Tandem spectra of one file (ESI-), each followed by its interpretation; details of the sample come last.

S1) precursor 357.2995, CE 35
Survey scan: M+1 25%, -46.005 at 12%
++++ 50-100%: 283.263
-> Ion formula C21H41O4-; adduct and structure open. A better scan would help confirm this. Retention 1.5 min.

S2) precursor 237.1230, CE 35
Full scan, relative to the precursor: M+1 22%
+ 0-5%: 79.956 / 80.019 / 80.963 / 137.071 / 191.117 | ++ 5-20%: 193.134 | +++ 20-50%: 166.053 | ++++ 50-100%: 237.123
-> Tentative composition C12H17N2O3-. A better scan would help confirm this. Retention 2.4 min.

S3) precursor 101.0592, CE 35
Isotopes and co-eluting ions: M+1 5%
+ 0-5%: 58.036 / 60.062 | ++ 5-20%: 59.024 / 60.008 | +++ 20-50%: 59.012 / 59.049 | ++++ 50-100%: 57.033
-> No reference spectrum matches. Formula: undetermined. Losses from the precursor: C2H2O to 59.049, C3H6 to 59.012. Retention 2.0 min.

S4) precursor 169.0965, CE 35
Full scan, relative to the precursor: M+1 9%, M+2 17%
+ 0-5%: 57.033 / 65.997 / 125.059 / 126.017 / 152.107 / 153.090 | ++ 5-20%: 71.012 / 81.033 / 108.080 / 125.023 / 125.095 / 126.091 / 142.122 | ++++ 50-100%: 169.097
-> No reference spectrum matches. Formula: undetermined. Losses from the precursor: HNCO to 126.091. Retention 2.3 min.

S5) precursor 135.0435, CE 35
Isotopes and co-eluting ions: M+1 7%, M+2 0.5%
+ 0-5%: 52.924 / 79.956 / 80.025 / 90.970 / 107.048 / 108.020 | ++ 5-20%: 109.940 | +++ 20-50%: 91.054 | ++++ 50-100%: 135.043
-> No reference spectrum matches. Formula: undetermined. Losses from the precursor: CO2 to 91.054. Small ions: 108.020 C4H2N3O-, 80.025 C3H2N3-. Retention 2.2 min.

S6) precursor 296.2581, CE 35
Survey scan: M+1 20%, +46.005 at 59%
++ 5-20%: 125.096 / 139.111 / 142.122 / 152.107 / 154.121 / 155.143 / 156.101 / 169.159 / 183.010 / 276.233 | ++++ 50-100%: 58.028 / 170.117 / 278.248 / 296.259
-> Ion formula C18H34NO2-; adduct and structure open. Retention 1.8 min.

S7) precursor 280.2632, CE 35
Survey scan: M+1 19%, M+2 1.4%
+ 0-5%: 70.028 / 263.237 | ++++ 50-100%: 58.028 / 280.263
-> Ion formula C18H34NO-; adduct and structure open. Retention 2.7 min.

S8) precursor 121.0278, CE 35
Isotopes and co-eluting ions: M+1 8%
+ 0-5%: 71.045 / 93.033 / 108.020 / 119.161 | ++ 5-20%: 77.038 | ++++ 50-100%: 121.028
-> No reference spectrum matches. Formula: undetermined. Losses from the precursor: CO to 93.033, CO2 to 77.038. Small ions: 108.020 C4H2N3O-. Retention 2.6 min.

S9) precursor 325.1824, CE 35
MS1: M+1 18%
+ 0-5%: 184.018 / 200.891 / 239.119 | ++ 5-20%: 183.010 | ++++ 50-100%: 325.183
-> Tentative composition C18H29O3S-. Retention 2.3 min.

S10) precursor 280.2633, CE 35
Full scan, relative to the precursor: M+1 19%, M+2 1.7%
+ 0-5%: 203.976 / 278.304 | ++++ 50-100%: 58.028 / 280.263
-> Tentative composition C18H34NO-. Retention 2.2 min.

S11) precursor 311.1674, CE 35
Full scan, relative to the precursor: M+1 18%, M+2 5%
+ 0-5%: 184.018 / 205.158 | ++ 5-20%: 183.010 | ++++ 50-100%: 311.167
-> Tentative composition C17H27O3S-. Retention 1.4 min.

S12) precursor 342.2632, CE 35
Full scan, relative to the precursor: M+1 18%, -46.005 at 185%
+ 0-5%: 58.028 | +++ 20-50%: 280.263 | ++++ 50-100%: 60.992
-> Ion formula C19H36NO4-; adduct and structure open. Another ion of the same compound would help confirm this. Some main peaks are unassigned, so the spectrum may be mixed. Retention 1.6 min.

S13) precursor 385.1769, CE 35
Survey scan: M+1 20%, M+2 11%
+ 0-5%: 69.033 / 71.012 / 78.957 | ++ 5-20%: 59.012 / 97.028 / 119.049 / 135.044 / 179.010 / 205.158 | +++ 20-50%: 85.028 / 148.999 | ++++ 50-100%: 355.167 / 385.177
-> Reads as metal adduct ion. Retention 1.6 min.

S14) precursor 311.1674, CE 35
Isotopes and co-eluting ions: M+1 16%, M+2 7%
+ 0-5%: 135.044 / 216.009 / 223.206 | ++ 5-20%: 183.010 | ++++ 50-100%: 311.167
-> Ion formula C17H27O3S-; adduct and structure open. A better scan would help confirm this. Retention 1.9 min.

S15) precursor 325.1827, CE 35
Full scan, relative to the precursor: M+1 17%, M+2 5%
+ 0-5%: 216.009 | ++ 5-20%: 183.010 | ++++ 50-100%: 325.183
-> Ion formula C18H29O3S-; adduct and structure open. Retention 1.8 min.

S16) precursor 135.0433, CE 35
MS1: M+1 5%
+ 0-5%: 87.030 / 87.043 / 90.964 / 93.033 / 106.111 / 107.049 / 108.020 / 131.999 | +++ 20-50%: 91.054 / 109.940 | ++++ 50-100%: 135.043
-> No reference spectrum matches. Formula: undetermined. Losses from the precursor: CO to 107.049, C2H2O to 93.033, CO2 to 91.054. Small ions: 108.020 C4H2N3O-. Retention 1.8 min.

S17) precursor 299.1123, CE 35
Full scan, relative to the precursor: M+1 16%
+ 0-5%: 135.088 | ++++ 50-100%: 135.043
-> Tentative composition C14H19O7-. Some main peaks are unassigned, so the spectrum may be mixed. Retention 2.5 min.

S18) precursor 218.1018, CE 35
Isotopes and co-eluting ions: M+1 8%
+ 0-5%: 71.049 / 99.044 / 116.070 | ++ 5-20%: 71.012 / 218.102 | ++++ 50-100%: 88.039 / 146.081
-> C9H17NO5, seen as [M-H]-; assigned to pantothenic acid, CC(C)(CO)C(O)C(=O)NCCC(=O)O. Retention 2.9 min.

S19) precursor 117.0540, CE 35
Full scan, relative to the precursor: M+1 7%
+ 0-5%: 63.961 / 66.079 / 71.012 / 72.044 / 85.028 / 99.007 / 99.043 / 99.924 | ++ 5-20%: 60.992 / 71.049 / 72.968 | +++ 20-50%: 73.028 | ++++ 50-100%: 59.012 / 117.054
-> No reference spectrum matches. Formula: undetermined. Losses from the precursor: CH2O2 to 71.049, C4H8 to 60.992. Retention 2.8 min.

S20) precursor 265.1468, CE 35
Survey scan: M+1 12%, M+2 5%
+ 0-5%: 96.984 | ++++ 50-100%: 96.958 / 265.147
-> Tentative composition C12H25O4S-. A better scan would help confirm this. Retention 1.5 min.

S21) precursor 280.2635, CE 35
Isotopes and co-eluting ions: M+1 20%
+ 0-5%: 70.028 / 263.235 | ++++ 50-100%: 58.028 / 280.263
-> Ion formula C18H34NO-; adduct and structure open. Retention 1.4 min.

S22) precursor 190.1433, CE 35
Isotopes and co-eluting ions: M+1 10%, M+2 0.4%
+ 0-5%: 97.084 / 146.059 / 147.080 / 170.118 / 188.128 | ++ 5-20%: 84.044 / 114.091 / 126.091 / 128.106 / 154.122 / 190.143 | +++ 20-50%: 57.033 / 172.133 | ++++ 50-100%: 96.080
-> Ion formula C9H20NO3-; adduct and structure open. Retention 2.0 min.

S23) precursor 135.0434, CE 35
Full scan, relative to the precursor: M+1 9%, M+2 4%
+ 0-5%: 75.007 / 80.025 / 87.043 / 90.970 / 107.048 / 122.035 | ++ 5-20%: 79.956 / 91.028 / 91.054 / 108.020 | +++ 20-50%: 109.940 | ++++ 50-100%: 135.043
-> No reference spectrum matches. Formula: undetermined. Losses from the precursor: CO to 107.048, CO2 to 91.054. Small ions: 122.035 C5H4N3O-, 108.020 C4H2N3O-, 80.025 C3H2N3-. Retention 2.6 min.

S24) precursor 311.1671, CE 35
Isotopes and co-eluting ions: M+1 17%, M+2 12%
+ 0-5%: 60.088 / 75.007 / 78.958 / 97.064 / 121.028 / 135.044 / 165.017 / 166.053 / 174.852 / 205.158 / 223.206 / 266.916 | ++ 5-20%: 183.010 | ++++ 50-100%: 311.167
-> Ion formula C17H27O3S-; adduct and structure open. A better scan would help confirm this. Retention 2.5 min.

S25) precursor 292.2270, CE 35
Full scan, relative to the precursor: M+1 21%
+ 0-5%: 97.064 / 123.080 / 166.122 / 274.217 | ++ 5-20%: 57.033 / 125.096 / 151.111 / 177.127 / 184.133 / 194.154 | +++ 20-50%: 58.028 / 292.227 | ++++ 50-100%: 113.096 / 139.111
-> Ion formula C18H30NO2-; adduct and structure open. Some main peaks are unassigned, so the spectrum may be mixed. Retention 1.7 min.

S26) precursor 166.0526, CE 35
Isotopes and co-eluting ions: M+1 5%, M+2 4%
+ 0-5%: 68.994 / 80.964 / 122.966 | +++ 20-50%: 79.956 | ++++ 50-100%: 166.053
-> Reads as inorganic or metal-containing ion. A better scan would help confirm this. Retention 2.4 min.

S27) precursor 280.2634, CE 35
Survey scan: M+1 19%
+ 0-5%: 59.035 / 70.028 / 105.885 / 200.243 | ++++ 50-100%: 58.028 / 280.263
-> Likely formula C18H35NO ([M-H]-, ion C18H34NO-). Retention 1.9 min.

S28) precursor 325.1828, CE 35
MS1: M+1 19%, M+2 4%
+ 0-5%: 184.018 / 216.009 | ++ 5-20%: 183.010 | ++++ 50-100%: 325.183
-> Ion formula C18H29O3S-; adduct and structure open. A better scan would help confirm this. Retention 1.4 min.

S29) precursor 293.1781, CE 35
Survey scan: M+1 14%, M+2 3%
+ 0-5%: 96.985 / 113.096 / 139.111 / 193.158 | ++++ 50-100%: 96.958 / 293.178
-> Tentative composition C14H29O4S-. This spectrum alone may not be enough to confirm it. Retention 1.5 min.

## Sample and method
Organism or sample type: Mus musculus
Acquired on: Thermo Q Exactive Orbitrap
Preparation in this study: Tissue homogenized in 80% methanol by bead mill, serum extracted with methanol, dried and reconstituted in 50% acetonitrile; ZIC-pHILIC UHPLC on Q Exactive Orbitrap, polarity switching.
Treatment: 13C-glucose infusion of dam for 3 hours
Material: fetal heart
Time: embryonic day 12
Genotype: Akita diabetic dam
Health: diabetic pregnancy (hyperglycemic)
Project: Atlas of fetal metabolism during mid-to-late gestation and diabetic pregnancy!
